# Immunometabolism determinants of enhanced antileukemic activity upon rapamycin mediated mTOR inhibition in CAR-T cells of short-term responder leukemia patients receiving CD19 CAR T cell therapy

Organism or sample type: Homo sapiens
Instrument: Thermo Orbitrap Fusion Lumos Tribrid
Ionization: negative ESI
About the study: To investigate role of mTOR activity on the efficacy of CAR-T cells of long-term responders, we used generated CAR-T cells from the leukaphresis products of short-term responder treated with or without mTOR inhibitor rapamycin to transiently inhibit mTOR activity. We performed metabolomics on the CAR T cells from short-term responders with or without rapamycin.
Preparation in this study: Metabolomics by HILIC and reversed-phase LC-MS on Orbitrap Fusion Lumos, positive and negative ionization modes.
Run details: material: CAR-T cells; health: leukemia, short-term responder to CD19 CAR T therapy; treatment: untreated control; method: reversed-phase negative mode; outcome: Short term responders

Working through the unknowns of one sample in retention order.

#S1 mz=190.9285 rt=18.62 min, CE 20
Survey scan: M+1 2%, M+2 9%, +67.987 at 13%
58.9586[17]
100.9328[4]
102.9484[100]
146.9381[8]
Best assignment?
Reads as inorganic or metal-containing ion. Confidence 0.80.

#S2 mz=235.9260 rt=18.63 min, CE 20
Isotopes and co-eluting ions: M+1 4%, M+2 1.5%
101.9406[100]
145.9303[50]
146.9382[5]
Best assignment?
Reads as inorganic or metal-containing ion. Confidence 0.80.

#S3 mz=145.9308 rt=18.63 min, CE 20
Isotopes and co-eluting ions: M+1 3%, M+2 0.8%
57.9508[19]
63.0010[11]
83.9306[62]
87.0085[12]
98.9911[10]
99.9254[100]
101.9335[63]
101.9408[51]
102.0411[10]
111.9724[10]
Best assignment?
Reads as inorganic or metal-containing ion. Confidence 0.80.

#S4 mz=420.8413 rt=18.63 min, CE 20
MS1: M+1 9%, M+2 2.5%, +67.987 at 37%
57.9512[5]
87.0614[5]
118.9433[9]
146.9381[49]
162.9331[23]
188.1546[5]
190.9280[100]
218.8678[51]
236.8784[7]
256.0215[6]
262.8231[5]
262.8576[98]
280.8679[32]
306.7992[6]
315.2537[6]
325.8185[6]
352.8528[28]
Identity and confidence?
Reads as inorganic or metal-containing ion. Confidence 0.80.

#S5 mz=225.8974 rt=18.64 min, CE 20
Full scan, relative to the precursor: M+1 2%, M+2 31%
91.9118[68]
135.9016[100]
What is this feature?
Reads as inorganic or metal-containing ion. Confidence 0.80.

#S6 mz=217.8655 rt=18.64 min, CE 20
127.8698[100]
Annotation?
Reads as inorganic or metal-containing ion. This scan alone may not settle the call. Confidence 0.78.

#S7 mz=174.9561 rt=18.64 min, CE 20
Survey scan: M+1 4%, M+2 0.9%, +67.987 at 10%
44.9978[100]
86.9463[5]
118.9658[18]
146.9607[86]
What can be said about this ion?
Reads as inorganic or metal-containing ion. Confidence 0.80.

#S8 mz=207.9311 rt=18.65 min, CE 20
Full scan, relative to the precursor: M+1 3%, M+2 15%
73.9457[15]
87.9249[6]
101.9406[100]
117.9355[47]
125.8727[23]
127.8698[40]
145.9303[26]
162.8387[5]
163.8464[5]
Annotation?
Reads as inorganic or metal-containing ion. Confidence 0.80.

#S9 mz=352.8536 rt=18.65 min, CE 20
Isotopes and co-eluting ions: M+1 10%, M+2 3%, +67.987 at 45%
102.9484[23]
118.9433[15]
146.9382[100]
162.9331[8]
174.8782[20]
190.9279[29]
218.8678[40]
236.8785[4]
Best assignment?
Reads as inorganic or metal-containing ion. Confidence 0.80.

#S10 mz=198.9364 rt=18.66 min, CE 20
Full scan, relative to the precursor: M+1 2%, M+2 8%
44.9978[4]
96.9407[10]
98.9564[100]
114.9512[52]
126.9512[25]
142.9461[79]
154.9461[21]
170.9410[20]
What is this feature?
Reads as inorganic or metal-containing ion. Confidence 0.80.

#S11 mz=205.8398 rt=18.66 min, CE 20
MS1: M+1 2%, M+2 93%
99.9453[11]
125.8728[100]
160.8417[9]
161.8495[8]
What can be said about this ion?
Reads as inorganic or metal-containing ion. Confidence 0.80.

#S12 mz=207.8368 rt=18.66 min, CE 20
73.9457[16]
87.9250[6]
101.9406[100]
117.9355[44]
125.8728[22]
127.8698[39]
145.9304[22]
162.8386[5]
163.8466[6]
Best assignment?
Reads as inorganic or metal-containing ion. Confidence 0.80. The spectrum may be mixed.

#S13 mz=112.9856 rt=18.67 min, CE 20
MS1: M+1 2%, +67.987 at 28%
44.9979[86]
68.9955[100] "CF3- (CO2 lost)"
What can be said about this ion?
[M-H]- of C2HF3O2, probably Trifluoroacetic acid, O=C(O)C(F)(F)F. Class: Carboxylic acids and derivatives. Confidence 0.81.
Candidates for C2HF3O2 [M-H]-, with the chance of each: Trifluoroacetic acid, O=C(O)C(F)(F)F: 0.81; none of these: 0.19

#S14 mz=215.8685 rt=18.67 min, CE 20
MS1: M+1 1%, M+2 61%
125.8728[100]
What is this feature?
Reads as inorganic or metal-containing ion. Confidence 0.80.

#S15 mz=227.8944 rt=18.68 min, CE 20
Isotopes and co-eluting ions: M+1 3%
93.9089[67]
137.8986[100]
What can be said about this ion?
Reads as inorganic or metal-containing ion. Confidence 0.80.
